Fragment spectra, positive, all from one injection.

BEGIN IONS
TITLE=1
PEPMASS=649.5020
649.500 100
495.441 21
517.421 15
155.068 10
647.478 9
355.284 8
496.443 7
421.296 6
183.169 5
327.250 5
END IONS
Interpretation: Tentative composition C37H70NaO7+. Observed at 12.0 min.
Peak formulas, by exact mass: m/z 649.500 C37H70NaO7+ precursor | m/z 517.421 C31H58NaO4+ | m/z 495.441 C31H59O4+ | m/z 355.284 C21H39O4+ | m/z 327.250 C17H36NaO4+ | m/z 155.068 C6H12NaO3+

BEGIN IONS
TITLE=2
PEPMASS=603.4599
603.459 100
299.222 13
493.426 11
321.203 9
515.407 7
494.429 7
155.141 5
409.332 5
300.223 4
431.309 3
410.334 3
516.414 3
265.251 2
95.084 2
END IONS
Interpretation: Tentative composition C35H64NaO6+. Observed at 11.9 min.
Peak formulas, by exact mass: m/z 603.459 C35H64NaO6+ precursor | m/z 493.426 C31H57O4+ | m/z 431.309 C25H44NaO4+ | m/z 409.332 C25H45O4+ | m/z 321.203 C17H30NaO4+ | m/z 299.222 C17H31O4+ | m/z 265.251 C18H33O+

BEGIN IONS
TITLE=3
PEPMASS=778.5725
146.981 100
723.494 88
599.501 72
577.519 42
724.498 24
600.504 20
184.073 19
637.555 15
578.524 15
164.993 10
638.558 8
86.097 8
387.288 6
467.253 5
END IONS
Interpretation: Tentative composition C45H81NO7P+. The call may need more than this one scan. Observed at 9.1 min.

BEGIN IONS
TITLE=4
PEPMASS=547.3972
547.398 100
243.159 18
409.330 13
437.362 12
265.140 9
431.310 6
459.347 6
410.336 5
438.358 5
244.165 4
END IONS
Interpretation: Formula candidates: C31H56NaO6+ (92% of fragment height). Observed at 10.9 min.

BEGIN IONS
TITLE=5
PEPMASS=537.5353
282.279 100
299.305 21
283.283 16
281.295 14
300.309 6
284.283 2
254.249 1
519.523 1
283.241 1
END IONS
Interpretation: [M+H]+ of C34H68N2O2; a weak lead is N-[2-(hexadecanoylamino)ethyl]hexadecanamide, CCCCCCCCCCCCCCCC(=O)NCCNC(=O)CCCCCCCCCCCCCCC or something close to it. Observed at 12.0 min.
Peak formulas, by exact mass: m/z 299.305 C18H39N2O+ | m/z 282.279 C18H36NO+ | m/z 281.295 C18H37N2+
Ranked candidates for C34H68N2O2 [M+H]+: N-[2-(hexadecanoylamino)ethyl]hexadecanamide, CCCCCCCCCCCCCCCC(=O)NCCNC(=O)CCCCCCCCCCCCCCC 68% | other 32%

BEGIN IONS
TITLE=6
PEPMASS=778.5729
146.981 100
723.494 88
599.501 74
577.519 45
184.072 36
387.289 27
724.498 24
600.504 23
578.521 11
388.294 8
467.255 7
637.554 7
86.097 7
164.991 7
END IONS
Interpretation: Tentative composition C45H81NO7P+. This scan alone may not settle the call. Observed at 9.8 min.

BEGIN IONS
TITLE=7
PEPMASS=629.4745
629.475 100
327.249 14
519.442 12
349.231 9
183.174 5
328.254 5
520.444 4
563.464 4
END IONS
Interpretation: Tentative composition C37H66NaO6+. This scan alone may not settle the call. Observed at 11.9 min.

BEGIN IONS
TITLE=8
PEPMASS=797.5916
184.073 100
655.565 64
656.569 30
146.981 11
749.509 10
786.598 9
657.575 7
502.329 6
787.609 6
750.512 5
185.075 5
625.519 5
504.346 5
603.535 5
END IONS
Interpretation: Tentative composition C45H83NO8P+. What was isolated is the M+1 isotope of that ion. Observed at 9.9 min.

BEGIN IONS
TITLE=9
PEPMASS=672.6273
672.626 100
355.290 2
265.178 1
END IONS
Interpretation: Tentative composition C42H83NNaO3+. This ion alone may not settle the call. Observed at 11.5 min.

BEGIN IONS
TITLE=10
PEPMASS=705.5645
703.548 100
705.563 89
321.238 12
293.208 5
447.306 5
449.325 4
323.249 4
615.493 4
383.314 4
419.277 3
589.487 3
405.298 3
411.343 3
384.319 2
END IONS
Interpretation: Tentative composition C41H78NaO7+. This scan alone may not settle the call. Observed at 12.2 min.

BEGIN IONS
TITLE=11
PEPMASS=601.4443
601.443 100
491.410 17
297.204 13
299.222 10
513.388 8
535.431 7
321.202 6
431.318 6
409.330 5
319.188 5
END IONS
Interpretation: Tentative composition C35H62NaO6+. Observed at 11.4 min.
Peak formulas, by exact mass: m/z 601.443 C35H62NaO6+ precursor | m/z 513.388 C31H54NaO4+ loss of C4H8O2 | m/z 491.410 C31H55O4+ | m/z 409.330 C25H45O4+ | m/z 321.202 C17H30NaO4+ | m/z 299.222 C17H31O4+ | m/z 297.204 C17H29O4+

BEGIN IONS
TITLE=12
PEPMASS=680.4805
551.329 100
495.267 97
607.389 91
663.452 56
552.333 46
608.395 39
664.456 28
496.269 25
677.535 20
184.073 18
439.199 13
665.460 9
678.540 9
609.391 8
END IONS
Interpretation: [M+NH4]+ of C42H63O4P, probably Tris(2,4-di-tert-butylphenyl)phosphate, CC(C)(C)c1ccc(OP(=O)(Oc2ccc(C(C)(C)C)cc2C(C)(C)C)Oc2ccc(C(C)(C)C)cc2C(C)(C)C)c(C(C)(C)C)c1. Observed at 11.8 min.
Peak formulas, by exact mass: m/z 664.456 C42H65O4P+• | m/z 663.452 C42H64O4P+ loss of NH3 | m/z 607.389 C38H56O4P+ loss of C4H11N | m/z 551.329 C34H48O4P+
Ranked candidates for C42H63O4P [M+NH4]+: Tris(2,4-di-tert-butylphenyl)phosphate, CC(C)(C)c1ccc(OP(=O)(Oc2ccc(C(C)(C)C)cc2C(C)(C)C)Oc2ccc(C(C)(C)C)cc2C(C)(C)C)c(C(C)(C)C)c1 80% | other 20%

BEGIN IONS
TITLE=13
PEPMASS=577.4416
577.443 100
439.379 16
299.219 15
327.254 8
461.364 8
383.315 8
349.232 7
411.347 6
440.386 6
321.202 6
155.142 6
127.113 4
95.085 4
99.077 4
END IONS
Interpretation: Composition C33H62NaO6+; not identified further. This scan alone may not settle the call. Observed at 11.7 min.
Peak formulas, by exact mass: m/z 577.443 C33H62NaO6+ precursor | m/z 411.347 C25H47O4+ | m/z 383.315 C23H43O4+ | m/z 349.232 C19H34NaO4+ | m/z 321.202 C17H30NaO4+ | m/z 155.142 C10H19O+ | m/z 95.085 C7H11+

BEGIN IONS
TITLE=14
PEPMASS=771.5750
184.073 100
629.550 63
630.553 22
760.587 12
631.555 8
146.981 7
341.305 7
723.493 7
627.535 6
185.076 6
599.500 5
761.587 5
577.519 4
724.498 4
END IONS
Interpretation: Tentative composition C43H81NO8P+. What was isolated is the M+1 isotope of that ion. Observed at 9.4 min.

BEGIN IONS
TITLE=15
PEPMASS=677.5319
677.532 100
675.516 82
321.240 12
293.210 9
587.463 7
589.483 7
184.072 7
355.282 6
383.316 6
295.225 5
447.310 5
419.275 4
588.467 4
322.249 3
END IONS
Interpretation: Tentative composition C39H74NaO7+. Observed at 11.7 min.

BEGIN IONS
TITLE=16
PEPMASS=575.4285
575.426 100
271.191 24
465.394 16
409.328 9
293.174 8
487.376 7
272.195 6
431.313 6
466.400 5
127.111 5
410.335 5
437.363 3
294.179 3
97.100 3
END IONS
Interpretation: Composition C33H60NaO6+; not identified further. Observed at 11.3 min.
Peak formulas, by exact mass: m/z 575.426 C33H60NaO6+ precursor | m/z 465.394 C29H53O4+ | m/z 437.363 C27H49O4+ | m/z 431.313 C25H44NaO4+ | m/z 293.174 C17H25O4+ | m/z 127.111 C8H15O+ | m/z 97.100 C7H13+

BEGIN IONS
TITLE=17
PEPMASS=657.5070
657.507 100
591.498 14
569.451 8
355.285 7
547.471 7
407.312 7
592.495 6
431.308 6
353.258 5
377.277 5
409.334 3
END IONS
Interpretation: Tentative composition C39H70NaO6+. Observed at 12.6 min.
Peak formulas, by exact mass: m/z 657.507 C39H70NaO6+ precursor | m/z 591.498 C37H67O5+ loss of C2H3NaO | m/z 569.451 C35H62NaO4+ loss of C4H8O2 | m/z 547.471 C35H63O4+

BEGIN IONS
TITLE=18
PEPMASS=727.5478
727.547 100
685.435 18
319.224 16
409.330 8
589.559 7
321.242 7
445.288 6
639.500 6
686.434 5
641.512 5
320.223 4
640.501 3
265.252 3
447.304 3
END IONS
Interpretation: Tentative composition C43H76NaO7+. Observed at 11.9 min.

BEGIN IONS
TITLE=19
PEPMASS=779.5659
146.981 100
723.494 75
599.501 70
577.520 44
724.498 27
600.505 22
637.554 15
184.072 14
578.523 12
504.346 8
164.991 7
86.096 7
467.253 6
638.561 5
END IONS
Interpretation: Mass differences fit C6H12O6 to 599.501. Fragments with one fitting formula: 86.096 C5H12N+. Observed at 8.4 min.

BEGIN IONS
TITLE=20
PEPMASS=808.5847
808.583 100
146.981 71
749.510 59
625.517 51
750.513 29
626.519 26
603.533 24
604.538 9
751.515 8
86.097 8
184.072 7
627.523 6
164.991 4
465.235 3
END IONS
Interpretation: Ion C44H84NNaO8P+, likely [M+Na]+ of C44H84NO8P; structure open. Observed at 12.0 min.
Peak formulas, by exact mass: m/z 808.583 C44H84NNaO8P+ precursor | m/z 749.510 C41H75NaO8P+ loss of C3H9N | m/z 626.519 C35H74NNaO4P+ | m/z 603.533 C39H71O4+ | m/z 164.991 C2H7NaO5P+ | m/z 146.981 C2H5NaO4P+ | m/z 86.097 C5H12N+

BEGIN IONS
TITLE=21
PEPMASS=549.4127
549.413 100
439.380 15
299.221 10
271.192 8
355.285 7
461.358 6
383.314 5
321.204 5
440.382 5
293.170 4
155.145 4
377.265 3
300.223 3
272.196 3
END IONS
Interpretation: Composition C31H58NaO6+; not identified further. This scan alone may not settle the call. Observed at 11.3 min.

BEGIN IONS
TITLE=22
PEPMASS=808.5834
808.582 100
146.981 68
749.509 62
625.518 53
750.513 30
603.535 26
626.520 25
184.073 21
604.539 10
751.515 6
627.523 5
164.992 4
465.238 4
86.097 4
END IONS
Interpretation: Ion C44H84NNaO8P+, likely [M+Na]+ of C44H84NO8P; structure open. Class: Glycerophospholipids. Observed at 11.0 min.
Peak formulas, by exact mass: m/z 808.582 C44H84NNaO8P+ precursor | m/z 749.509 C41H75NaO8P+ loss of C3H9N | m/z 625.518 C41H69O4+ | m/z 465.238 C23H39NaO6P+ | m/z 164.992 C2H7NaO5P+ | m/z 146.981 C2H5NaO4P+ | m/z 86.097 C5H12N+

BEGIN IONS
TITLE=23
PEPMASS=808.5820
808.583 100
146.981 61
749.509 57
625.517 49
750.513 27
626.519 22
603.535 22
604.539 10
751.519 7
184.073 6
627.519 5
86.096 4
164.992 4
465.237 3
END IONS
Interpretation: Ion C44H84NNaO8P+, likely [M+Na]+ of C44H84NO8P; structure open. Class: Glycerophospholipids. Observed at 11.5 min.
Peak formulas, by exact mass: m/z 808.583 C44H84NNaO8P+ precursor | m/z 749.509 C41H75NaO8P+ loss of C3H9N | m/z 465.237 C23H39NaO6P+ | m/z 164.992 C2H7NaO5P+ | m/z 146.981 C2H5NaO4P+ | m/z 86.096 C5H12N+

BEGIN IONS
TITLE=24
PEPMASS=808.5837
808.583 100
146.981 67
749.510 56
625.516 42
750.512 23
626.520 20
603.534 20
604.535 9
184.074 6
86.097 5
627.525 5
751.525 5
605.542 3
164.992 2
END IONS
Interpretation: Ion C44H84NNaO8P+, likely [M+Na]+ of C44H84NO8P; structure open. Observed at 12.6 min.
Peak formulas, by exact mass: m/z 808.583 C44H84NNaO8P+ precursor | m/z 749.510 C41H75NaO8P+ loss of C3H9N | m/z 603.534 C39H71O4+ | m/z 146.981 C2H5NaO4P+ | m/z 86.097 C5H12N+

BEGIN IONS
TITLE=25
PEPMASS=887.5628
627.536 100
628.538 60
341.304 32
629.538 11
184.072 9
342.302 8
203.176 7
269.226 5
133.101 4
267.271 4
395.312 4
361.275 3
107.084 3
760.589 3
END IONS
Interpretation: Composition C47H84O13P+; not identified further. Observed at 8.8 min.

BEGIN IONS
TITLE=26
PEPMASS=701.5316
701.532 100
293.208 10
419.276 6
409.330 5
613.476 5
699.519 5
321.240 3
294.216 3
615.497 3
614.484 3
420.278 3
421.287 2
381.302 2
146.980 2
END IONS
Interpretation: Tentative composition C41H74NaO7+. Observed at 11.7 min.
Peak formulas, by exact mass: m/z 701.532 C41H74NaO7+ precursor | m/z 615.497 C39H67O5+ loss of C2H7NaO2 | m/z 614.484 C37H67NaO5+• | m/z 613.476 C37H66NaO5+ loss of C4H8O2 | m/z 409.330 C25H45O4+ | m/z 293.208 C16H30NaO3+

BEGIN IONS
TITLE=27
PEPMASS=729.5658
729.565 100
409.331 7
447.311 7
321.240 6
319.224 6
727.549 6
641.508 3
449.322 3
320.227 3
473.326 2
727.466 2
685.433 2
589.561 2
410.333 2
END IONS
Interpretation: Tentative composition C43H78NaO7+. Observed at 12.3 min.
Peak formulas, by exact mass: m/z 729.565 C43H78NaO7+ precursor | m/z 641.508 C39H70NaO5+ loss of C4H8O2 | m/z 447.311 C27H43O5+ | m/z 409.331 C25H45O4+

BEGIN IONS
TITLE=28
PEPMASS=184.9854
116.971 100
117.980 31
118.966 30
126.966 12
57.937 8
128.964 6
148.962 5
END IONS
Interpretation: Likely inorganic or metal-containing ion. Observed at 11.6 min.

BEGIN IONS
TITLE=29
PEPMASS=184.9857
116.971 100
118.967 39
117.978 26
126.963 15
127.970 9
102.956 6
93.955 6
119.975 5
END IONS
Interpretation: Likely inorganic or metal-containing ion. Observed at 12.6 min.

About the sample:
Source given for the study: food fermentation metagenome
Instrument: maXis
Study design: Global FoodOmics study of food samples including chocolate, tea, egg, dairy and others from a plate of fermented or ethanol-extracted foods. Runs are different food items analysed by LC-MS/MS, plus solvent blanks and standards. The design is a survey of food types rather than a treatment comparison.
Preparation in this study: Standard ethanol extraction of foods; C18 reversed-phase UHPLC on Bruker maXis Impact QTOF, positive polarity data-dependent MS/MS.
Extract: ethanol
Method: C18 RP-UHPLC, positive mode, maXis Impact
Data set: GFOP - Food - Plate6 chocolate tea egg
